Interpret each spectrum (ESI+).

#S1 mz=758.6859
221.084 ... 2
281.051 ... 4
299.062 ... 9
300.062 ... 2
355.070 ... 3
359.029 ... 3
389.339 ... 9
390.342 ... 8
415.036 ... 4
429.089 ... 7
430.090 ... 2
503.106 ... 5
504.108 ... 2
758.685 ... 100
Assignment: No formula scored well. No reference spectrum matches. tR 13.7 min. Collision energy 23.

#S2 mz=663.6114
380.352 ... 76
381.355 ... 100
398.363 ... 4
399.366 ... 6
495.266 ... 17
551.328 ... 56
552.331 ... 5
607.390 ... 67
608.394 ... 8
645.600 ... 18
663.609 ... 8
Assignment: The ion is C42H80NO4+. What was isolated is the M+1 isotope of that ion. tR 8.5 min. Collision energy 23.

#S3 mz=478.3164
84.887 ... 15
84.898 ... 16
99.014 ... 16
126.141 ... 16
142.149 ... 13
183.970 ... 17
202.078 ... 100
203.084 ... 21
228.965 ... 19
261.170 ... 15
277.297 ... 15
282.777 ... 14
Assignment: Candidate ion formulas, none certain: C27H44NO6+ (score 0.21, explains 33%). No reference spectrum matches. tR 22.1 min. Collision energy 23.

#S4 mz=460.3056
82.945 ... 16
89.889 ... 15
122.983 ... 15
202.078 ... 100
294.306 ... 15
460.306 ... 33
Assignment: Candidate ion formulas, none certain: C27H42NO5+ (score 0.18, explains 39%). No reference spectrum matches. tR 17.9 min. Collision energy 23.

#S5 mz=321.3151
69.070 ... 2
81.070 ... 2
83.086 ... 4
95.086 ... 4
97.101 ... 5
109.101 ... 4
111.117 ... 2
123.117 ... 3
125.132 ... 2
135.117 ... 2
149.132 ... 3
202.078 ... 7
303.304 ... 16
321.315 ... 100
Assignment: Likely the lipid FA 22:1 (C22H42O2, [M+H-H2O]+). tR 27.6 min. Collision energy 23.
Fragment ions: 321.315: precursor | 303.304: C22H39+ (loss of H2O) | 149.132: C11H17+ | 135.117: C10H15+ | 125.132: C9H17+ | 123.117: C9H15+ | 111.117: C8H15+ | 109.101: C8H13+ | 97.101: C7H13+ | 95.086: C7H11+ | 83.086: C6H11+ | 81.070: C6H9+ | 69.070: C5H9+

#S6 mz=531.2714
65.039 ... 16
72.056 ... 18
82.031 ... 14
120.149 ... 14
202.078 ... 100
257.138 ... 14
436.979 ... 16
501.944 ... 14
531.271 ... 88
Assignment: No formula scored well. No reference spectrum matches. tR 25.2 min. Collision energy 23.

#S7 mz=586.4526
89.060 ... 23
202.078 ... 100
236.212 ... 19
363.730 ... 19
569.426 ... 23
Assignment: No formula scored well. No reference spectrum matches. The spectrum may be mixed. tR 27.8 min. Collision energy 23.

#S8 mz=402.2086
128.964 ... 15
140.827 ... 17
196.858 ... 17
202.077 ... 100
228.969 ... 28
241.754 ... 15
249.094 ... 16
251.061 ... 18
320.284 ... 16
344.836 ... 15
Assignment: Candidate ion formulas, none certain: C23H32NO3S+ (score 0.22, explains 47%). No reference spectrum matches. tR 22.4 min. Collision energy 23.

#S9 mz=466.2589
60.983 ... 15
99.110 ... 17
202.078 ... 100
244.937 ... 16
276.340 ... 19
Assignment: Candidate ion formulas, none certain: C28H36NO5+ (score 0.12, explains 38%). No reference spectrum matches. tR 28.3 min. Collision energy 23.

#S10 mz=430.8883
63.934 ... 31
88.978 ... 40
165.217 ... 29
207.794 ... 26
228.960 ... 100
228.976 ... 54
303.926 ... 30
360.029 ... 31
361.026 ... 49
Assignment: Reads as inorganic or metal-containing ion. The spectrum may be mixed. tR 25.0 min. Collision energy 23.

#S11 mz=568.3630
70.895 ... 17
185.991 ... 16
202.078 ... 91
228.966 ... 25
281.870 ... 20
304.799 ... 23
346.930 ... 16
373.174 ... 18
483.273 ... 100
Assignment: Candidate ion formulas, none certain: C34H50NO6+ (score 0.24, explains 39%). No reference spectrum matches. tR 14.5 min. Collision energy 23.

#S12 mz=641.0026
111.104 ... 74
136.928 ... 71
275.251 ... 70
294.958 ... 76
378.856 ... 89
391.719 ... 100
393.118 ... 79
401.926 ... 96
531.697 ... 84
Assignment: Reads as inorganic or metal-containing ion. tR 25.1 min. Collision energy 23.

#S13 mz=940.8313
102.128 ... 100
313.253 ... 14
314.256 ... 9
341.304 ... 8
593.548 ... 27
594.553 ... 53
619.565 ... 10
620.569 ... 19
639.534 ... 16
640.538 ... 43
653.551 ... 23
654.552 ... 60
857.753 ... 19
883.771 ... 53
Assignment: The ion is C60H110NO6+. tR 12.6 min. Collision energy 23.

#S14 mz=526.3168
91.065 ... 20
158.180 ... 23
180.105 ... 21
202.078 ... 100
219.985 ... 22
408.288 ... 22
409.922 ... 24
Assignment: Candidate ion formulas, none certain: C26H49NNaO6S+ (score 0.10, explains 63%). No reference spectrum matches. tR 22.6 min. Collision energy 23.

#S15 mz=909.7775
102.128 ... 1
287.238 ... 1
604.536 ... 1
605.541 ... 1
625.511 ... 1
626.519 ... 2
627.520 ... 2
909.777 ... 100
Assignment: Best ion formula, uncertain: C57H104NaO6+. What was isolated is the M+2 isotope of that ion. tR 12.4 min. Collision energy 23.

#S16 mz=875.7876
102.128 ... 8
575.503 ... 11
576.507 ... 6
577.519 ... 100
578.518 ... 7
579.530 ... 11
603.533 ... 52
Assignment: Best ion formula, uncertain: C55H104NO6+. tR 21.2 min. Collision energy 23.

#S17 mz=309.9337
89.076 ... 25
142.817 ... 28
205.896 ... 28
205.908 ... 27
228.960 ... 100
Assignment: Reads as inorganic or metal-containing ion. tR 28.9 min. Collision energy 23.

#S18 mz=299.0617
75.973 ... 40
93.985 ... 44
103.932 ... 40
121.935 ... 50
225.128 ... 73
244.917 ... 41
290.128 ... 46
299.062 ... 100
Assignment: Reads as inorganic or metal-containing ion. tR 28.0 min. Collision energy 23.

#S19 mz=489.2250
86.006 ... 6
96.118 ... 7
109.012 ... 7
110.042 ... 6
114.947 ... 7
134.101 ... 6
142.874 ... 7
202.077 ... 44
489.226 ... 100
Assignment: Candidate ion formulas, none certain: C31H34FO2S+ (score 0.12, explains 38%). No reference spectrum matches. tR 28.6 min. Collision energy 23.

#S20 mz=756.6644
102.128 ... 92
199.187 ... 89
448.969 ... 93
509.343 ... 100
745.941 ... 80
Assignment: Best ion formula, uncertain: C52H86NO2+. Much of the strong signal is not assigned to this ion. tR 11.7 min. Collision energy 23.

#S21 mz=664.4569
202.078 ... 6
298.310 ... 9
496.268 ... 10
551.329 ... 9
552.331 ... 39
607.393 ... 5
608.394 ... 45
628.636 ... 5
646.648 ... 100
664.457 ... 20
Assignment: The ion is C42H64O4P+. What was isolated is the M+1 isotope of that ion. The spectrum may be mixed. tR 9.3 min. Collision energy 23.

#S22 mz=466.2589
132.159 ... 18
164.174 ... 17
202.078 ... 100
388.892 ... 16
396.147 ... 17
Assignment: Candidate ion formulas, none certain: C28H36NO5+ (score 0.13, explains 38%). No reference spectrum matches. tR 23.9 min. Collision energy 23.

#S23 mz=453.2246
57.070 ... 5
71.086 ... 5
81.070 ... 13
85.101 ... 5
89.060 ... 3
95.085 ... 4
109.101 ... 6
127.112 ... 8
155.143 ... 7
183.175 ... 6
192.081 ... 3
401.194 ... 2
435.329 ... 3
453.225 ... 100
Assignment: No formula scored well. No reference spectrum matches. The spectrum may be mixed. tR 14.1 min. Collision energy 23.

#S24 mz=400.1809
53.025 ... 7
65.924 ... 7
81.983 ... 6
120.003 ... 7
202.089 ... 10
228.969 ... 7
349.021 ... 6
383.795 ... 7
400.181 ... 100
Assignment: Best ion formula, uncertain: C21H28NaO6+. What was isolated is the M+1 isotope of that ion. tR 26.3 min. Collision energy 23.

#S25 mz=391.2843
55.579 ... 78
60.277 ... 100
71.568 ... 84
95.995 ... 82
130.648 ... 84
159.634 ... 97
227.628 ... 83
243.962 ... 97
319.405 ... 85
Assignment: Best ion formula, uncertain: C24H39O4+. This scan alone may not settle the call. Much of the strong signal is not assigned to this ion. tR 11.5 min. Collision energy 23.

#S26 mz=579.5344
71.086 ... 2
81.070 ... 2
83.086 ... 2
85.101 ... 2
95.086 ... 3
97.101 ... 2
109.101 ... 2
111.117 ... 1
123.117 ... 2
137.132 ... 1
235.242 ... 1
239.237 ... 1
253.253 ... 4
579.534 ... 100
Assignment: Best ion formula, uncertain: C37H71O4+. Class: Glycerolipids. tR 8.9 min. Collision energy 23.
Fragment ions: 579.534: precursor | 253.253: C17H33O+ | 239.237: C16H31O+ | 235.242: C17H31+ | 137.132: C10H17+ | 123.117: C9H15+ | 111.117: C8H15+ | 109.101: C8H13+ | 97.101: C7H13+ | 95.086: C7H11+ | 85.101: C6H13+ | 83.086: C6H11+ | 81.070: C6H9+ | 71.086: C5H11+

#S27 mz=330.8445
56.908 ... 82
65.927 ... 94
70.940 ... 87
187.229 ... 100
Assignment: Reads as inorganic or metal-containing ion. tR 29.8 min. Collision energy 23.

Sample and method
Species: Homo sapiens
Mass spectrometer: Thermo Orbitrap Exploris 240
Study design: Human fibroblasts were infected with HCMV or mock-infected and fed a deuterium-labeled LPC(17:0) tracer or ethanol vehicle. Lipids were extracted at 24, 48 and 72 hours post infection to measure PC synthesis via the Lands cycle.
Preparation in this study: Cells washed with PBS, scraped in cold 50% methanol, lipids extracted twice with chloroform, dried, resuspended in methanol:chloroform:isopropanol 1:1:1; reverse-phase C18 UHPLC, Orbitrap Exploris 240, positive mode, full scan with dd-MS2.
This injection: material: cultured fibroblast cells; treatment: HCMV infection (TB40/E-GFP); strain: HFF-hTERT fibroblasts; time: 24 hours post infection
Data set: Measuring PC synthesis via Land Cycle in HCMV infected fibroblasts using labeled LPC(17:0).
